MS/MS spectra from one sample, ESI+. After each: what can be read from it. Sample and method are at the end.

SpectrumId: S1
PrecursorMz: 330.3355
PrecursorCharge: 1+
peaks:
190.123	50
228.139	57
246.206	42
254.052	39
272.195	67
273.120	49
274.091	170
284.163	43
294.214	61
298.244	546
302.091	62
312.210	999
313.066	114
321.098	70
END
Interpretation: Best ion formula, uncertain: C20H44NO2+. Retention 10.6 min.

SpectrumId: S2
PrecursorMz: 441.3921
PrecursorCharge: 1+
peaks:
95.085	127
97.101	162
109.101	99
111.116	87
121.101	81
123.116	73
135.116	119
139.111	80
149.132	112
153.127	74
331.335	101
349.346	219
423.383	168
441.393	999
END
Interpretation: A weak lead: MG 24:1, C27H52O4, [M+H]+. Retention 10.6 min.
Annotated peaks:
m/z 95.085 C7H11+
m/z 97.101 C7H13+
m/z 109.101 C8H13+
m/z 111.116 C8H15+
m/z 121.101 C9H13+
m/z 123.116 C9H15+
m/z 135.116 C10H15+
m/z 139.111 C9H15O+
m/z 149.132 C11H17+
m/z 153.127 C10H17O+
m/z 331.335 C24H43+
m/z 349.346 C24H45O+ (loss of C3H8O3)
m/z 423.383 C27H51O3+ (loss of H2O)
m/z 441.393 C27H53O4+ precursor

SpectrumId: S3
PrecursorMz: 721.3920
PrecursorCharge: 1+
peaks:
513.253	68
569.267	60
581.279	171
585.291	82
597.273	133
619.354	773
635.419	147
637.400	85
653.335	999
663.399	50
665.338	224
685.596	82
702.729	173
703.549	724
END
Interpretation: Best ion formula, uncertain: C43H53N4O6+. Retention 10.6 min.

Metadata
Source given for the study: soil microbial community
Acquired on: LTQ Orbitrap Velos Pro
Study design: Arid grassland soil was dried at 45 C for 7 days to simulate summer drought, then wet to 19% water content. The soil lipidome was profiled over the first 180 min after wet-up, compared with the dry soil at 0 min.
Run details: treatment: rewetting with water to 19% gravimetric water; method: LC-MS/MS positive mode, reversed-phase lipidomics; time: 20 min after wet-up; material: arid grassland soil
Project: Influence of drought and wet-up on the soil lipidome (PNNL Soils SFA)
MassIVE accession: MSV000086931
